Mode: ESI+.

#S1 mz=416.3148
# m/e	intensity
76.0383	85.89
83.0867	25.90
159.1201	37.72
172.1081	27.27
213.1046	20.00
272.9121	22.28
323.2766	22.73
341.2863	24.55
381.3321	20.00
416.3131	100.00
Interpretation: [M+H-H2O]+ of C26H43NO4; probably Glycolithocholic acid, CC(CCC(=O)NCC(=O)O)C1CCC2C3CCC4CC(O)CCC4(C)C3CCC12C or a near isomer. Some main peaks are unassigned, so the spectrum may be mixed. Retention time: 5.5 min.

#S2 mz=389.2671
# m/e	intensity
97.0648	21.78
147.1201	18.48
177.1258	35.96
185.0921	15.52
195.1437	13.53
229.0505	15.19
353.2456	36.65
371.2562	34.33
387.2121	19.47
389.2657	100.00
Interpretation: Ion formula probably C24H37O4+. Retention time: 5.8 min.

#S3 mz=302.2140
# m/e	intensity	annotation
81.0703	35.33	C6H9+
109.1014	39.04	C8H13+
165.1646	100.00
166.1645	23.55
189.1629	68.41	C14H21+
207.1733	59.38	C14H23O+ (loss of C2H9NOS)
225.1845	32.74	C14H25O2+ (loss of C2H7NS)
285.1875	82.76	C16H29O2S+ (loss of NH3)
286.1951	24.51
302.2131	76.61	C16H32NO2S+ precursor
Interpretation: Composition C16H32NO2S+; not identified further. Estimated probability 0.97. Retention time: 5.6 min.

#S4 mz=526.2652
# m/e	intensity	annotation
141.0147	15.31
191.1071	15.89
217.1218	20.26	C14H17O2+
245.1535	19.24	C16H21O2+
287.2019	44.17
309.1814	13.12
331.2287	12.39	C24H29N+•
355.1882	46.36
463.2328	100.00	C25H35O8+ (loss of CH5NO2)
464.2364	36.16
Interpretation: C26H40NO10+; most likely C26H36O10 as [M+NH4]+. No structure assigned. A better scan would help confirm this. Estimated probability 0.84. Retention time: 5.8 min.

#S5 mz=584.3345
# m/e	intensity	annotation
104.1039	33.86
124.9985	7.78	C2H6O4P+
184.0724	100.00	C5H15NO4P+
185.0853	5.18
523.2397	14.69
524.2556	5.97
525.2461	6.60
566.3234	71.34	C30H49NO7P+ (loss of H2O)
567.3319	24.35	C30H50NO7P+•
582.3150	42.50
Interpretation: C30H51NO8P+; most likely C30H50NO8P as [M+H]+. No structure assigned. Class: Glycerophospholipids. Estimated probability 0.89. Retention time: 5.6 min.

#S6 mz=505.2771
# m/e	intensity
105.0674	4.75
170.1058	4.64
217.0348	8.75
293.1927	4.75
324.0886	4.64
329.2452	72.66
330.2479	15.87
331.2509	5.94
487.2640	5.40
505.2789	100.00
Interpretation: Losses from the precursor: C6H8O6 to 329.2452. No confident formula. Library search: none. Retention time: 5.9 min.

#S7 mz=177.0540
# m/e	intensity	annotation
88.9491	4.86
113.9629	4.44
121.0300	9.84
129.0599	6.79
131.9712	4.71
149.0225	100.00	C8H5O3+ (loss of C2H4)
150.0265	18.03
159.0704	4.58
171.0395	5.69
177.0545	5.69	C10H9O3+ precursor
Interpretation: Composition C10H9O3+; not identified further. A better scan would help confirm this. Estimated probability 0.98. Retention time: 5.3 min.
Ranked candidates for C10H10O4 [M+H-H2O]+: Monoethyl phthalate, CCOC(=O)c1ccccc1C(=O)O: 32% | other: 68%

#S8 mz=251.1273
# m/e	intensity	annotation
117.0915	7.07
131.1054	19.10	C7H15O2+
135.0437	5.69	C8H7O2+
153.0502	8.30
191.1016	3.03
192.0994	2.56
209.1172	100.00	C12H17O3+ (loss of C2H2O)
210.1185	12.47
211.1239	2.89
251.1274	9.11	C14H19O4+ precursor
Interpretation: C14H19O4+; most likely C14H18O4 as [M+H]+. No structure assigned. A better scan would help confirm this. Estimated probability 0.71. Retention time: 5.7 min.
Ranked candidates: CCCCCc1oc(CCC(=O)O)c(C(=O)O)c1C as [M+H-H2O]+: 18% | CC(=O)OC(C)=C1COC2(C)C=C(C)C(=O)CC12 as [M+H]+: 5% | [2-acetyloxy-4-(2-methylpropyl)phenyl] acetate, CC(=O)Oc1ccc(CC(C)C)cc1OC(C)=O as [M+H]+: 4% | other: 73%

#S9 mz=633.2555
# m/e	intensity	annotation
211.0843	5.06
225.1014	5.44	C14H13N2O+
255.1113	5.34	C15H15N2O2+
286.1318	6.76	C19H16N3+
299.1380	61.13	C17H19N2O3+
300.1415	11.60
301.1246	5.06
327.1316	8.36	C18H19N2O4+
427.1504	6.00
633.2565	100.00	C33H37N4O9+ precursor
Interpretation: Ion formula probably C33H37N4O9+. Estimated probability 0.66. Retention time: 5.5 min.

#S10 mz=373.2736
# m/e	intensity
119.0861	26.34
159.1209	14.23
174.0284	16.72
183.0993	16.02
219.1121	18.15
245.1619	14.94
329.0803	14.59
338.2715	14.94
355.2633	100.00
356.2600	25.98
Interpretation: Composition C24H37O3+; not identified further. Some main peaks are unassigned, so the spectrum may be mixed. Retention time: 5.4 min.

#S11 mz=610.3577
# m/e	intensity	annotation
104.1065	15.75	C5H14NO+
131.0829	18.62
184.0743	17.66	C12H10NO+
323.2715	17.19	C24H35+
341.2855	17.66
416.3160	100.00	C26H42NO3+
417.3260	60.64
418.3207	19.57
434.3205	33.89
607.6882	15.27
Interpretation: C32H52NO10+; most likely C32H51NO10 as [M+H]+. No structure assigned. Estimated probability 0.76. Retention time: 5.5 min.
Ranked candidates for C32H51NO10 [M+H]+: CC(CCC(=O)NCC(=O)O)C1CCC2C3CCC4CC(OC5OC(C(=O)O)C(O)C(O)C5O)CCC4(C)C3CCC12C: 32% | other: 68%

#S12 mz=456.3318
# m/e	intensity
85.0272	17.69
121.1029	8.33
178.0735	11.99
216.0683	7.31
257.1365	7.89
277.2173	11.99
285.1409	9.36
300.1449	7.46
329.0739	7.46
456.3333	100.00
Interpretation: By mass alone: 85.0272 C4H5O2+. No confident formula. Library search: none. Retention time: 5.7 min.

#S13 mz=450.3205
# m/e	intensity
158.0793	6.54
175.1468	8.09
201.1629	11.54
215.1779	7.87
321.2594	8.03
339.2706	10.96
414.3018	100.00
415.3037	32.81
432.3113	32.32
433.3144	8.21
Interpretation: Composition C26H44NO5+; not identified further. A better scan would help confirm this. Retention time: 5.5 min.

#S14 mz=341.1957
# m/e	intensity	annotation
85.0281	72.12	C4H5O2+
107.0488	23.78	C7H7O+
147.0775	14.81
149.0591	73.05	C9H9O2+
150.0612	24.26
163.1100	77.78	C11H15O+
164.1117	14.81
267.1224	100.00	C14H19O5+ (loss of C4H10O)
285.1329	59.38	C14H21O6+ (loss of C4H8)
323.1864	29.30
Interpretation: Ion formula probably C18H29O6+. A better scan would help confirm this. Estimated probability 0.88. Retention time: 5.9 min.

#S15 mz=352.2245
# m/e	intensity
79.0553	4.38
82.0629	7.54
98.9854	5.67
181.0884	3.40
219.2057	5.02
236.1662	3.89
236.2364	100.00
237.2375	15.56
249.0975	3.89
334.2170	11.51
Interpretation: Ion formula probably C16H35NO5P+. A better scan would help confirm this. Retention time: 5.5 min.

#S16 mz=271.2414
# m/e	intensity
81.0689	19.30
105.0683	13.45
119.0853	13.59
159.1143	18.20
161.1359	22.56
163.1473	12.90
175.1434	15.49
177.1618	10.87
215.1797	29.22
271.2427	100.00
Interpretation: By mass alone: 163.1473 C12H19+, 119.0853 C9H11+, 81.0689 C6H9+. No confident formula. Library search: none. Retention time: 5.9 min.

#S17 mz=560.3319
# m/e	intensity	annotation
87.0993	3.90
104.1068	19.91	C5H14NO+
184.0729	100.00	C5H15NO4P+
185.0750	5.34
240.0985	3.59
542.3239	36.52	C28H49NO7P+ (loss of H2O)
543.3300	13.90
544.3384	17.96
545.3416	8.51
558.3162	4.05
Interpretation: Probably LPC 20:4;O, C28H50NO8P, as [M+H]+. Estimated probability 0.78. Retention time: 5.7 min.

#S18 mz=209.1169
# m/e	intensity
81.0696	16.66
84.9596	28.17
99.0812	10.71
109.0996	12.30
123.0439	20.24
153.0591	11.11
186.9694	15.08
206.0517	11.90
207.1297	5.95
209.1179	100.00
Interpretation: By mass alone: 123.0439 C7H7O2+, 81.0696 C6H9+. No confident formula. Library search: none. Retention time: 5.7 min.

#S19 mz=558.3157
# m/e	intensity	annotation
104.1061	20.45	C5H14NO+
124.9970	6.45
146.9806	4.71	C2H5NaO4P+
184.0730	100.00
335.2538	4.57	C19H36NaO3+
499.2408	30.98	C23H41NaO8P+ (loss of C3H9N)
540.3084	5.96
542.3246	40.55
543.3267	11.16
558.3211	34.86
Interpretation: Ion formula probably C26H50NNaO8P+. Estimated probability 0.53. Retention time: 5.5 min.

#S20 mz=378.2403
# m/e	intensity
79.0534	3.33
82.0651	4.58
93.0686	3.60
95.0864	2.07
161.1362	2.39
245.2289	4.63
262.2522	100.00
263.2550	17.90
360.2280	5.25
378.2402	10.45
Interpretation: Composition C18H37NO5P+; not identified further. Retention time: 5.8 min.

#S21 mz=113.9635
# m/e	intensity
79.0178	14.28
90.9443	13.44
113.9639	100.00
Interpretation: Reads as inorganic or metal-containing ion. A better scan would help confirm this. Estimated probability 0.78. Retention time: 5.5 min.

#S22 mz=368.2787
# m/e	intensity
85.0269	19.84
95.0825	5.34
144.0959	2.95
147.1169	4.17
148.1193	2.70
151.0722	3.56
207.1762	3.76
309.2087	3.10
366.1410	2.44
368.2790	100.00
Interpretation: Ion formula probably C21H38NO4+. Retention time: 5.8 min.

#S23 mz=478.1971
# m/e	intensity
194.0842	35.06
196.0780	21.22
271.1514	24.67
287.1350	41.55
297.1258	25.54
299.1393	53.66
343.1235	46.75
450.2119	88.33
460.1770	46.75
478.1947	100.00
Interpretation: Ion formula probably C26H28N3O6+. A better scan would help confirm this. Retention time: 5.7 min.

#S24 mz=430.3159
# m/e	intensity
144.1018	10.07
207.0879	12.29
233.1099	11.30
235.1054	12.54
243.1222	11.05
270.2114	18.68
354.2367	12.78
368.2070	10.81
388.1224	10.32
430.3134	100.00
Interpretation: Composition C23H44NO6+; not identified further. A better scan would help confirm this. Retention time: 5.3 min.

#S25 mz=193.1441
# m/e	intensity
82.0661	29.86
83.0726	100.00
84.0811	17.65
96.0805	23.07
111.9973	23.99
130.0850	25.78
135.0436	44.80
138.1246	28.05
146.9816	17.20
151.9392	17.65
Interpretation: By mass alone: 96.0805 C6H10N+, 84.0811 C5H10N+. No confident formula. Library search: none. Retention time: 5.3 min.

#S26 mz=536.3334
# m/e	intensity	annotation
184.0724	100.00	C5H15NO4P+
185.0752	10.33
296.1096	7.28
298.0733	7.28
325.1735	7.28
382.9910	8.44
518.3175	35.08
519.3295	16.88
520.3204	7.86
536.3315	38.57	C26H51NO8P+ precursor
Interpretation: Ion formula probably C26H51NO8P+. Estimated probability 0.57. Retention time: 5.4 min.

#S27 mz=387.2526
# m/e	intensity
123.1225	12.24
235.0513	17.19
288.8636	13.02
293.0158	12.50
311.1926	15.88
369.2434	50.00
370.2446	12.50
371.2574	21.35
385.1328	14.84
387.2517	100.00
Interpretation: Ion formula probably C24H35O4+. Retention time: 5.3 min.

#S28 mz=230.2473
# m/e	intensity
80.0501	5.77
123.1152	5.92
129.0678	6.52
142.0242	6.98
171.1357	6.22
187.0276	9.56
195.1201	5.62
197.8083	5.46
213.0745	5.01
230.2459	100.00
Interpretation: Composition C14H32NO+; not identified further. A better scan would help confirm this. Retention time: 5.4 min.

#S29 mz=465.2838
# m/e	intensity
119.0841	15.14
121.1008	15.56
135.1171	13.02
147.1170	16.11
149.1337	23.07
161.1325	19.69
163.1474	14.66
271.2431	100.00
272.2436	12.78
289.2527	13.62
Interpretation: Ion formula probably C26H41O7+. Retention time: 5.9 min.

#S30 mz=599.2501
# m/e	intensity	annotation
133.0867	18.91
184.0771	24.00
297.1183	19.27	C12H17N4O5+
353.1853	17.82	C21H25N2O3+
388.3371	20.36
407.1567	25.46	C23H23N2O5+
464.1813	100.00
465.1875	62.16	C27H29O7+
566.3367	18.54
599.2512	32.74	C33H35N4O7+ precursor
Interpretation: Ion formula probably C33H35N4O7+. A better scan would help confirm this. Estimated probability 0.73. Retention time: 5.4 min.

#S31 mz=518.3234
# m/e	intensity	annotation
86.0985	15.73
104.1074	30.40	C5H14NO+
123.0793	14.66	C8H11O+
184.0753	81.25	C12H10NO+
333.1471	12.93
342.7971	9.05
367.0390	11.42
374.1710	11.64	C17H29NO6P+
429.0886	8.84
518.3245	100.00	C26H49NO7P+ precursor
Interpretation: A weak lead: LPC 18:3, C26H48NO7P, [M+H]+. Estimated probability 0.58. Retention time: 5.5 min.

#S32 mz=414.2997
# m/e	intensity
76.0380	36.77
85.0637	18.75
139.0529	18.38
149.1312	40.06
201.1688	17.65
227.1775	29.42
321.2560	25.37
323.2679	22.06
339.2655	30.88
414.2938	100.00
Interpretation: Losses from the precursor: C2H5NO2 to 339.2655. By mass alone: 149.1312 C11H17+. No confident formula. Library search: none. Retention time: 5.6 min.

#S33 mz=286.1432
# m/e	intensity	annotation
112.0751	14.76	C6H10NO+
115.0550	9.84
135.0443	42.97	C8H7O2+
143.0520	11.83
171.0445	13.23
172.0468	9.37
201.0547	95.80	C12H9O3+ (loss of C5H11N)
202.0590	26.71
268.2637	7.73
286.1440	100.00	C17H20NO3+ precursor
Interpretation: [M+H]+ of C17H19NO3; best candidate, uncertain: Piperine, O=C(C=CC=Cc1ccc2c(c1)OCO2)N1CCCCC1. Estimated probability 0.56. Retention time: 5.8 min.
Ranked candidates for C17H19NO3 [M+H]+: Piperine, O=C(C=CC=Cc1ccc2c(c1)OCO2)N1CCCCC1: 56% | other: 44%

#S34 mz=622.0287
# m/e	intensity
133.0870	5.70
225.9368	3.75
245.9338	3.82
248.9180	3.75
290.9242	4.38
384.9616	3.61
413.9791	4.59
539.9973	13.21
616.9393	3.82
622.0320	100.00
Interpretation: No confident formula. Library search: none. Retention time: 5.4 min.

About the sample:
Organism or sample type: Homo sapiens
Instrument: maXis 4G
Preparation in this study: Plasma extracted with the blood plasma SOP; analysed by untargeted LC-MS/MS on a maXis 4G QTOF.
Clinical group: liver cirrhosis
Material: blood plasma
Dataset: Nobel twin study blood plasma
